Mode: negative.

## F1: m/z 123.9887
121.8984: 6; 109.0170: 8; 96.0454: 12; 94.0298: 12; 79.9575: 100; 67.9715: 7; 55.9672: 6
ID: No confident match or formula. The spectrum may be mixed. Eluted at 571 s. Collision energy 40.

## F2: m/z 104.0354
104.0354: 35 "C3H6NO3- (precursor)"; 74.0247: 100 "C2H4NO2- (loss of CH2O)"; 72.0091: 54 "C2H2NO2- (loss of CH4O)"
ID: The ion is C3H6NO3-. Likely class: Carboxylic acids and derivatives. Eluted at 571 s. Collision energy 40.

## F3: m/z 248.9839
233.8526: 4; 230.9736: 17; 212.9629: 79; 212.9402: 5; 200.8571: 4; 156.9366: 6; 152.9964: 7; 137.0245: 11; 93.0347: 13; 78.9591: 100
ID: Reads as inorganic or metal-containing ion. Eluted at 572 s. Collision energy 40.

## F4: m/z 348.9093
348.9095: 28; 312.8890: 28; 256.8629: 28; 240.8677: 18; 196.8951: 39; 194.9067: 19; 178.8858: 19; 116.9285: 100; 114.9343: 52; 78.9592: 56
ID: Reads as inorganic or metal-containing ion. Eluted at 572 s. Collision energy 40.

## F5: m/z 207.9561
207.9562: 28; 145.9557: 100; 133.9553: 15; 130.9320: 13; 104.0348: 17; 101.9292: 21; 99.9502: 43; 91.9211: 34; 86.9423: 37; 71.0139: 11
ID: Reads as inorganic or metal-containing ion. Eluted at 572 s. Collision energy 40.

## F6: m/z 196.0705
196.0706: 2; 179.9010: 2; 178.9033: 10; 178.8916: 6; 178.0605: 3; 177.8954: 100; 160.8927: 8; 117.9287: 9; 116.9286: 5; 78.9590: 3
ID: The ion is C6H11N3NaO3-. This ion alone may not settle the call. The spectrum may be mixed. Eluted at 574 s. Collision energy 40.

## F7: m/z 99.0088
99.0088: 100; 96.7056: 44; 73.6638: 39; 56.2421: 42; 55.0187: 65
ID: The ion is C4H3O3-. This scan alone may not settle the call. The spectrum may be mixed. Eluted at 574 s. Collision energy 40.

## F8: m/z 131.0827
122.5347: 7; 115.0035: 30; 88.0405: 100 "C3H6NO2- (loss of C2H5N)"; 71.0136: 15 "C3H3O2- (loss of C2H8N2)"
ID: Ion C5H11N2O2-, likely [M-H]- of C5H12N2O2; structure open. Likely class: Carboxylic acids and derivatives. Eluted at 575 s. Collision energy 40.
Chance of each structure for C5H12N2O2 [M-H]-: 2-(1-aminoethylamino)propanoic acid, CC(N)NC(C)C(=O)O, p=0.46; 2,4-diaminopentanoic acid, CC(N)CC(N)C(=O)O, p=0.10; Ornithine, NCCCC(N)C(=O)O, p=0.05; none of these, p=0.39

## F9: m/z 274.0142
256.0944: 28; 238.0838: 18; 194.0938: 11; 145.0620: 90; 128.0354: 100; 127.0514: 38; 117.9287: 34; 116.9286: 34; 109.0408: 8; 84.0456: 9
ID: Not annotated. The spectrum may be mixed. Eluted at 576 s. Collision energy 40.

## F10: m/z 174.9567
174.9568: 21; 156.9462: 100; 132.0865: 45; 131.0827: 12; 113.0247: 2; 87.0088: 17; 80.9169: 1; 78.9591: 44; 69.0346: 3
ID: Losses from the precursor: H2O to 156.9462. The spectrum may be mixed. Eluted at 577 s. Collision energy 40.

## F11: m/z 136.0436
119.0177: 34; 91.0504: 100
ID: Ion formula probably C4H10NO2S-. Eluted at 577 s. Collision energy 40.

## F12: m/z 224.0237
224.0239: 7 "C6H10NO6S- (precursor)"; 124.0074: 100 "C2H6NO3S-"; 79.9573: 7; 61.9882: 3
ID: Ion C6H10NO6S-, likely [M-H]- of C6H11NO6S; structure open. Eluted at 577 s. Collision energy 40.
Chance of each structure for C6H11NO6S [M-H]-: succinoyltaurine, O=C(O)CCC(=O)NCCS(=O)(=O)O, p=0.13; none of these, p=0.87

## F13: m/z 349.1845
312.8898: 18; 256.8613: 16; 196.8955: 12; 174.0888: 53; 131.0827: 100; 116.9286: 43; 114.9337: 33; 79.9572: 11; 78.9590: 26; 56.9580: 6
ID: The ion is C12H25N6O6-. Eluted at 577 s. Collision energy 40.

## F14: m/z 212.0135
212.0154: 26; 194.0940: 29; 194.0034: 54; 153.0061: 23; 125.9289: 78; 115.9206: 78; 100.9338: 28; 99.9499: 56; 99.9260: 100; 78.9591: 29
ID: Reads as inorganic or metal-containing ion. Eluted at 577 s. Collision energy 40.

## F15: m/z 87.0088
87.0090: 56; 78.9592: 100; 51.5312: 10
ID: The ion is C3H3O3-. This ion alone may not settle the call. The spectrum may be mixed. Eluted at 578 s. Collision energy 40.

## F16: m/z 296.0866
296.0867: 100 "C10H15N3NaO6- (precursor)"; 278.8189: 13; 278.0763: 43 "C10H13N3NaO5- (loss of H2O)"; 277.8207: 39; 260.8191: 15; 234.0863: 20 "C9H13N3NaO3- (loss of CH2O3)"; 167.0438: 16 "C5H8N2NaO3-"; 150.0174: 24 "C5H5NNaO3-"; 128.0354: 87 "C5H6NO3-"; 116.9288: 12
ID: [M+Na-2H]- of C10H17N3O6, probably gamma-Glutamylglutamine, NC(=O)CCC(NC(=O)CCC(N)C(=O)O)C(=O)O. Likely class: Carboxylic acids and derivatives. This ion alone may not settle the call. Eluted at 578 s. Collision energy 40.

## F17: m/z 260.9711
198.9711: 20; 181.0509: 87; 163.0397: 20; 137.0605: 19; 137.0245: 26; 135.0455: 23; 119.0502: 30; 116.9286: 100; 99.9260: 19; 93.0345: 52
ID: Reads as inorganic or metal-containing ion. This scan alone may not settle the call. The spectrum may be mixed. Eluted at 579 s. Collision energy 40.

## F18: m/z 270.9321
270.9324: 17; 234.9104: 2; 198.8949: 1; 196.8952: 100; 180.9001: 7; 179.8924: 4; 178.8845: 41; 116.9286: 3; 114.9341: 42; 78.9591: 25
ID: Reads as inorganic or metal-containing ion. Eluted at 579 s. Collision energy 40.

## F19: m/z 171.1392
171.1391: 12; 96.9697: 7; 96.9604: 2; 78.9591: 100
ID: Ion C10H19O2-, likely [M-H]- of C10H20O2; structure open. Much of the strong signal is not assigned to this ion. The spectrum may be mixed. Eluted at 579 s. Collision energy 40.

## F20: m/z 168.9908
150.9708: 2; 150.9009: 2; 142.1815: 2; 125.0973: 15; 119.9633: 1; 97.0300: 1; 96.9697: 100 "H2O4P- (loss of C3H4O2)"; 78.9591: 55 "O3P- (loss of C3H6O3)"; 55.0109: 1
ID: [M-H]- of C3H7O6P; best candidate, uncertain: Glyceraldehyde 3-phosphate, O=CC(O)COP(=O)(O)O. Eluted at 580 s. Collision energy 40.
Chance of each structure for C3H7O6P [M-H]-: Glyceraldehyde 3-phosphate, O=CC(O)COP(=O)(O)O, p=0.70; none of these, p=0.30

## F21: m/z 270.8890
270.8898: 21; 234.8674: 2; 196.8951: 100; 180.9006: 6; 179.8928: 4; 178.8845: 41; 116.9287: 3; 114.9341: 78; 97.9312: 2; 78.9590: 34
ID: Reads as inorganic or metal-containing ion. The spectrum may be mixed. Eluted at 580 s. Collision energy 40.

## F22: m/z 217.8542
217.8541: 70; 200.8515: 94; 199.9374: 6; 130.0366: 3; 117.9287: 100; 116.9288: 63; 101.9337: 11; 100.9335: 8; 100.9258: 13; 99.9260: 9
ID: Reads as inorganic or metal-containing ion. Eluted at 580 s. Collision energy 40.

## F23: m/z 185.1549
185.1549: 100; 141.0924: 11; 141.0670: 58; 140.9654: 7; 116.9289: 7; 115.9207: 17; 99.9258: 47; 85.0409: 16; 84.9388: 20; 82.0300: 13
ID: Ion C11H21O2-, likely [M-H]- of C11H22O2; structure open. Much of the strong signal is not assigned to this ion. The spectrum may be mixed. Eluted at 582 s. Collision energy 40.

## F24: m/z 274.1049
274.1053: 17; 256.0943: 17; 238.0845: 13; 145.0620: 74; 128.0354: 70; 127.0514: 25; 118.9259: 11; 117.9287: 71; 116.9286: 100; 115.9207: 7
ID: The ion is C10H16N3O6-. Eluted at 582 s. Collision energy 40.

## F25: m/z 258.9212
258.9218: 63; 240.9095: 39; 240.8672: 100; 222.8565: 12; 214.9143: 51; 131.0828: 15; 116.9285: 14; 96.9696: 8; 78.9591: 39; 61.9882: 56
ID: Reads as inorganic or metal-containing ion. The spectrum may be mixed. Eluted at 582 s. Collision energy 40.

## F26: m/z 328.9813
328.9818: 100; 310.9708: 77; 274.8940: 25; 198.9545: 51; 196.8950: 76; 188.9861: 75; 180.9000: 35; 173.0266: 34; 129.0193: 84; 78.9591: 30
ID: Reads as inorganic or metal-containing ion. Eluted at 582 s. Collision energy 40.

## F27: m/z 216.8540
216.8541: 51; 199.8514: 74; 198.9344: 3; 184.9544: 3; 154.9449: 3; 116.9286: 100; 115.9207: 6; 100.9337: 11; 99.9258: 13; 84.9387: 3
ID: Reads as inorganic or metal-containing ion. Eluted at 583 s. Collision energy 40.

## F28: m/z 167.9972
167.9974: 100 "C3H6NO5S- (precursor)"; 153.0067: 29; 150.9707: 42 "C3H3O5S- (loss of NH3)"; 86.0248: 17 "C3H4NO2- (loss of H2O3S)"; 81.9615: 9; 81.9531: 41; 80.9652: 95 "HO3S- (loss of C3H5NO2)"; 71.0138: 43 "C3H3O2- (loss of H3NO3S)"; 70.9560: 5; 68.9960: 6
ID: [M-H]- of C3H7NO5S, probably cysteic acid, NC(CS(=O)(=O)O)C(=O)O. Likely class: Carboxylic acids and derivatives. Eluted at 583 s. Collision energy 40.
Chance of each structure for C3H7NO5S [M-H]-: cysteic acid, NC(CS(=O)(=O)O)C(=O)O, p=0.77; none of these, p=0.23

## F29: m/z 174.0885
156.9462: 7; 155.9474: 3; 132.0303: 3; 131.0826: 100 "C5H11N2O2- (loss of HNCO)"; 88.0405: 4; 78.9592: 3
ID: [M-H]- of C6H13N3O3; best candidate, uncertain: Citrulline, NC(=O)NCCCC(N)C(=O)O. Likely class: Carboxylic acids and derivatives. Eluted at 584 s. Collision energy 40.
Chance of each structure for C6H13N3O3 [M-H]-: Citrulline, NC(=O)NCCCC(N)C(=O)O, p=0.53; none of these, p=0.47

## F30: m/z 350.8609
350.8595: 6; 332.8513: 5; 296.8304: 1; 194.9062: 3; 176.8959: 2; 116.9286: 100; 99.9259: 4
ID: Reads as inorganic or metal-containing ion. Eluted at 584 s. Collision energy 40.

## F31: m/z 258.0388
258.0405: 12 "C6H13NO8P- (precursor)"; 240.9096: 8; 240.8673: 35; 239.9135: 11; 214.9145: 29; 171.0065: 97 "C3H8O6P- (loss of C3H5NO2)"; 154.9471: 3; 116.9285: 5; 96.9697: 9 "H2O4P-"; 78.9591: 100 "O3P-"
ID: [M-H]- of C6H14NO8P; best candidate, uncertain: glycero-3-phosphoserine, NC(COP(=O)(O)OCC(O)CO)C(=O)O. Likely class: Glycerophospholipids. Eluted at 585 s. Collision energy 40.
Chance of each structure for C6H14NO8P [M-H]-: glycero-3-phosphoserine, NC(COP(=O)(O)OCC(O)CO)C(=O)O, p=0.61; NC(COP(=O)(O)OC(CO)CO)C(=O)O, p=0.05; none of these, p=0.34

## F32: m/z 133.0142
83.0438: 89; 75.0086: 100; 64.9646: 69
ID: The ion is C4H5O5-. Eluted at 585 s. Collision energy 40.

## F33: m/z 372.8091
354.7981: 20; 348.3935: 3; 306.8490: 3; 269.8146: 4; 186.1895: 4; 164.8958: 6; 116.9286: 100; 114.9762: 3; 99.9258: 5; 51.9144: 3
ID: Reads as inorganic or metal-containing ion. Eluted at 585 s. Collision energy 40.

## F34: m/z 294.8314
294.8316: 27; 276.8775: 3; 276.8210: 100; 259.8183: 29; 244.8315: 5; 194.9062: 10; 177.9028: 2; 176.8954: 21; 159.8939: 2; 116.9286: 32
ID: Reads as inorganic or metal-containing ion. Eluted at 585 s. Collision energy 40.

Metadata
Mass spectrometer: Thermo Q Exactive HF-X Orbitrap
Preparation in this study: Serum extracted with 10 volumes ice-cold 80% methanol with 13C6-hippuric acid internal standard; HILIC (SeQuant ZIC-pHILIC) LC-MS on Q Exactive HF-X, full MS with polarity switching; pooled QC with data-dependent MS/MS.
Study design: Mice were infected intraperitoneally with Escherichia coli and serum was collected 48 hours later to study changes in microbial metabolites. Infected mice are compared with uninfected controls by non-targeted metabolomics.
Method: negative ion data-dependent MS/MS
Run type: pooled QC
This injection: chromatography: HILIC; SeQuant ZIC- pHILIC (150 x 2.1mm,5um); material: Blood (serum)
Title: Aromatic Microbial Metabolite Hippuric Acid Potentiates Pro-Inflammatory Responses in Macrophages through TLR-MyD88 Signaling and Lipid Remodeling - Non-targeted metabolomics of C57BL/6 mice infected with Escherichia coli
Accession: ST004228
